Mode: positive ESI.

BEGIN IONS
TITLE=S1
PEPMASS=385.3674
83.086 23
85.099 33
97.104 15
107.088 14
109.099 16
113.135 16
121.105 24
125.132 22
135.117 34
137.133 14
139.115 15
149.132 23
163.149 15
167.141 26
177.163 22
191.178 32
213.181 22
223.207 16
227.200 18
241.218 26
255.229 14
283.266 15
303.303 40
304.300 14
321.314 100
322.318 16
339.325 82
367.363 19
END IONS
Ion formula probably C24H49O3+. RT 12.1 min.

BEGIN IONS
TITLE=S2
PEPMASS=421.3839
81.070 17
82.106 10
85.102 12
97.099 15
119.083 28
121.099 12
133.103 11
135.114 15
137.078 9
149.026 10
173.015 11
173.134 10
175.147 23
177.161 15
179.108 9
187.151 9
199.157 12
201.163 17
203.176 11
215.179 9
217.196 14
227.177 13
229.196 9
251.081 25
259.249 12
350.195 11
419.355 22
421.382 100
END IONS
Ion formula probably C31H49+. This ion alone may not settle the call. Some main peaks are unassigned, so the spectrum may be mixed. RT 12.3 min.

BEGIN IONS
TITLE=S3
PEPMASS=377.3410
81.070 1 C6H9+
83.052 1
85.101 2 C6H13+
95.047 1
111.043 5 C6H7O2+
113.132 1 C8H17+
116.969 1
119.082 1
123.080 4 C8H11O+
137.095 1 C9H13O+
147.117 1 C11H15+
168.817 1
179.143 11 C12H19O+
180.145 2
185.161 1
215.201 1 C13H27O2+
233.064 1
243.179 1
275.199 1
293.208 1
321.242 1
331.257 2
336.983 1
337.981 1
375.179 1
375.217 1
375.265 1
377.341 100 C25H45O2+ (precursor)
END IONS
C25H45O2+; most likely C25H44O2 as [M+H]+. No structure assigned. RT 12.1 min.
Chance of each structure for C25H44O2 [M+H]+: 4-nonadecoxyphenol, CCCCCCCCCCCCCCCCCCCOc1ccc(O)cc1 (21%); 5-butyl-1-ethoxy-5-(2-undecoxyethenyl)cyclohexa-1,3-diene, CCCCCCCCCCCOC=CC1(CCCC)C=CC=C(OCC)C1 (4%); 5-butyl-2-ethoxy-5-(2-undecoxyethenyl)cyclohexa-1,3-diene, CCCCCCCCCCCOC=CC1(CCCC)C=CC(OCC)=CC1 (4%); none of these (71%)

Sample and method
Source: Mus musculus
MS platform: maXis
Dataset: CalTech murine model autism study
MassIVE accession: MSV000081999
